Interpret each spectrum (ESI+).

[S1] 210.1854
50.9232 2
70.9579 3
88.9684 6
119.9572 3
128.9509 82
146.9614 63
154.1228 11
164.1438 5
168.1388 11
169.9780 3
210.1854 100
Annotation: Likely inorganic or metal-containing ion. Estimated probability 0.80. RT = 2.2 min

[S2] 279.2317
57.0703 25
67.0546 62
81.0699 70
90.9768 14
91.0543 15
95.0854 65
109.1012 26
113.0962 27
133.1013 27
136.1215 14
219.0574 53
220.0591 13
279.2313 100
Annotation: Tentatively the lipid FA 18:3 (C18H30O2, [M+H]+). Estimated probability 0.51. RT = 2.3 min.
Peak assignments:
  279.2313: C18H31O2+ (precursor)
  133.1013: C10H13+ (C8H18O2 lost)
  113.0962: C7H13O+ (C11H18O lost)
  109.1012: C8H13+ (C10H18O2 lost)
  95.0854: C7H11+ (C11H20O2 lost)
  91.0543: C7H7+ (C11H24O2 lost)
  81.0699: C6H9+ (C12H22O2 lost)
  67.0546: C5H7+
  57.0703: C4H9+

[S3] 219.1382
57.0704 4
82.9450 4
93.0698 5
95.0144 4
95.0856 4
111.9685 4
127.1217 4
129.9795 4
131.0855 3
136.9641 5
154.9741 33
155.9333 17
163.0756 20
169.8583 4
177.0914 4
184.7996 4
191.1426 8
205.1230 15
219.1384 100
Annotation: The ion is C14H19O2+. This scan alone may not settle the call. RT = 2.4 min

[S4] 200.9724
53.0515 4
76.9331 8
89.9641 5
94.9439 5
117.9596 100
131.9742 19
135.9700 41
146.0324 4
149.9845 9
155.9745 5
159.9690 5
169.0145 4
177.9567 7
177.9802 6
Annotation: Likely inorganic or metal-containing ion. Estimated probability 0.80. RT = 2.4 min

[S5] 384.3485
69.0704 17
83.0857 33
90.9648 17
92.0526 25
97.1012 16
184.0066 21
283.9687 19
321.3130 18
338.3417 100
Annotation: Ion C23H46NO3+, likely [M+H]+ of C23H45NO3; structure open. Estimated probability 0.74. RT = 2.8 min.
Candidates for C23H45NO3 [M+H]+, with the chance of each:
  Serinolamide A, CCCCCCCCCCCCCC=CCCC(=O)N(C)C(CO)COC (30%)
  other (70%)
Peak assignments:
  338.3417: C22H44NO+ (CH2O2 lost)
  97.1012: C7H13+
  83.0857: C6H11+
  69.0704: C5H9+

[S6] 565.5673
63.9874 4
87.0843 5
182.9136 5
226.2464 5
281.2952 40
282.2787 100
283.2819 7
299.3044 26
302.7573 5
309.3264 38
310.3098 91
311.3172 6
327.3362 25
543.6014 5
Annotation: Tentatively N-[2-(hexadecanoylamino)ethyl]octadecanamide, CCCCCCCCCCCCCCCCCC(=O)NCCNC(=O)CCCCCCCCCCCCCCC or a related isomer (C36H72N2O2, [M+H]+). Likely class: Fatty Acyls. Estimated probability 0.52. RT = 3.9 min.
Candidates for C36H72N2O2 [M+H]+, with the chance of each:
  N-[2-(hexadecanoylamino)ethyl]octadecanamide, CCCCCCCCCCCCCCCCCC(=O)NCCNC(=O)CCCCCCCCCCCCCCC (43%)
  other (57%)
Peak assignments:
  327.3362: C20H43N2O+
  310.3098: C20H40NO+
  309.3264: C20H41N2+
  299.3044: C18H39N2O+
  282.2787: C18H36NO+
  281.2952: C18H37N2+

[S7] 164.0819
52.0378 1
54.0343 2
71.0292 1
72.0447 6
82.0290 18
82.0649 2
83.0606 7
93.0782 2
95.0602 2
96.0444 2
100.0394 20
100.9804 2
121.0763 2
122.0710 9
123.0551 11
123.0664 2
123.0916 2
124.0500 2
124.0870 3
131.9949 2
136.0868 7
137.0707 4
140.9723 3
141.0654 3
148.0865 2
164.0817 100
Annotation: The ion is C8H10N3O+. Estimated probability 0.95. RT = 5.7 min.
Peak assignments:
  164.0817: C8H10N3O+ (precursor)
  137.0707: C7H9N2O+ (HCN lost)
  136.0868: C7H10N3+ (CO lost)
  124.0500: C5H6N3O+ (C3H4 lost)
  123.0551: C6H7N2O+ (C2H3N lost)
  122.0710: C6H8N3+ (C2H2O lost)
  121.0763: C7H9N2+ (HNCO lost)
  96.0444: C5H6NO+ (C3H4N2 lost)
  95.0602: C5H7N2+ (C3H3NO lost)
  83.0606: C4H7N2+ (C4H3NO lost)
  82.0649: C5H8N+ (C3H2N2O lost)
  82.0290: C4H4NO+ (C4H6N2 lost)
  72.0447: C3H6NO+ (C5H4N2 lost)
  54.0343: C3H4N+ (C5H6N2O lost)

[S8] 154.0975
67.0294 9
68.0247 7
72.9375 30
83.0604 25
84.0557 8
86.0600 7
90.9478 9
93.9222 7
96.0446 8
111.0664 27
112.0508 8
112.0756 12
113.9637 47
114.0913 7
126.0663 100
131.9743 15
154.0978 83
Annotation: Ion C7H12N3O+, likely [M+H]+ of C7H11N3O; structure open. Estimated probability 0.82. RT = 5.7 min.
Candidates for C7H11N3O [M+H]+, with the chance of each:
  N-Acetylhistamine, CC(=O)NCCc1c[nH]cn1 (11%)
  other (89%)
Peak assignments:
  154.0978: C7H12N3O+ (precursor)
  126.0663: C5H8N3O+ (C2H4 lost)
  114.0913: C6H12NO+ (CN2 lost)
  112.0756: C6H10NO+ (CH2N2 lost)
  112.0508: C4H6N3O+ (C3H6 lost)
  96.0446: C5H6NO+ (C2H6N2 lost)
  86.0600: C4H8NO+ (C3H4N2 lost)
  84.0557: C3H6N3+ (C4H6O lost)
  83.0604: C4H7N2+ (C3H5NO lost)
  67.0294: C3H3N2+ (C4H9NO lost)

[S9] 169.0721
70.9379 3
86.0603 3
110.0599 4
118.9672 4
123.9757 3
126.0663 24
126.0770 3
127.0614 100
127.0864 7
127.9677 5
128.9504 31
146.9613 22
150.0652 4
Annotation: Ion C6H9N4O2+, likely [M+H]+ of C6H8N4O2; structure open. Estimated probability 0.88. RT = 5.7 min.
Peak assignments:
  127.0614: C4H7N4O+ (C2H2O lost)
  126.0663: C5H8N3O+ (HNCO lost)

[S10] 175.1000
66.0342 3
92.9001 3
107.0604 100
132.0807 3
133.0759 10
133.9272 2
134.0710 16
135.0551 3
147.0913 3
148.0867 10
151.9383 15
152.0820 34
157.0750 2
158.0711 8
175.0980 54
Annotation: Ion C9H11N4+, likely [M+H]+ of C9H10N4; structure open. Estimated probability 0.89. RT = 5.8 min.
Peak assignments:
  175.0980: C9H11N4+ (precursor)
  158.0711: C9H8N3+ (NH3 lost)
  148.0867: C8H10N3+ (HCN lost)
  134.0710: C7H8N3+ (C2H3N lost)
  133.0759: C8H9N2+ (CH2N2 lost)
  107.0604: C6H7N2+ (C3H4N2 lost)

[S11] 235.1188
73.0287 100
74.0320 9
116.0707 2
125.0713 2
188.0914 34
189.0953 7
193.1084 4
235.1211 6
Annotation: Best ion formula, uncertain: C11H15N4O2+. This ion alone may not settle the call. Estimated probability 0.58. RT = 5.8 min.
Peak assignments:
  235.1211: C11H15N4O2+ (precursor)
  73.0287: C3H5O2+ (C8H10N4 lost)

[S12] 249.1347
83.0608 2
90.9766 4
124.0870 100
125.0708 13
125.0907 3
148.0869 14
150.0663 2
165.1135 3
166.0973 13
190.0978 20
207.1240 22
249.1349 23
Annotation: Best ion formula, uncertain: C12H17N4O2+. Estimated probability 0.57. RT = 5.8 min.
Peak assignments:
  249.1349: C12H17N4O2+ (precursor)
  207.1240: C10H15N4O+ (C2H2O lost)
  190.0978: C10H12N3O+ (C2H5NO lost)
  166.0973: C8H12N3O+ (C4H5NO lost)
  148.0869: C8H10N3+ (C4H7NO2 lost)
  125.0708: C6H9N2O+ (C6H8N2O lost)
  124.0870: C6H10N3+ (C6H7NO2 lost)

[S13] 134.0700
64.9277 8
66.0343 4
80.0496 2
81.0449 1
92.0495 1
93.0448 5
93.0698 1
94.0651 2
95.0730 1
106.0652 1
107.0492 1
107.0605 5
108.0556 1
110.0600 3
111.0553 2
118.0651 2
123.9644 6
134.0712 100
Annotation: Best ion formula, uncertain: C7H8N3+. RT = 5.8 min

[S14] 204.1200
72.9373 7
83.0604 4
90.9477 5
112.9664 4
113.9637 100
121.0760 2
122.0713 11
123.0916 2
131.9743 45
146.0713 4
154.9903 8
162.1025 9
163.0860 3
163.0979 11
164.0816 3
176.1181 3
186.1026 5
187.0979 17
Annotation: Unassigned. RT = 5.8 min

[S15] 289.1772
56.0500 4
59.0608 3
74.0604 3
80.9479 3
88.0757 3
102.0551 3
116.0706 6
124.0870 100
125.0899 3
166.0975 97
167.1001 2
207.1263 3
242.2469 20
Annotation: Ion C14H21N6O+, likely [M+H]+ of C14H20N6O; structure open. This scan alone may not settle the call. Estimated probability 0.87. RT = 5.9 min.
Peak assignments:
  166.0975: C8H12N3O+ (C6H9N3 lost)
  124.0870: C6H10N3+ (C8H11N3O lost)
  56.0500: C3H6N+

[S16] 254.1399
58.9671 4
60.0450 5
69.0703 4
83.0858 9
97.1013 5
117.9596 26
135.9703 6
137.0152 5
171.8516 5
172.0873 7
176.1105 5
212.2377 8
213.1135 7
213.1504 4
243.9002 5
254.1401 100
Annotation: Best ion formula, uncertain: C14H16N5+. This ion alone may not settle the call. RT = 6.0 min

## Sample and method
Mass spectrometer: Q Exactive
Run type: blank
Method: C18 positive mode Q Exactive
Dataset: ONR Primary - Human-Plasma
Keywords: GNPS, metabolomics, sleep, humans
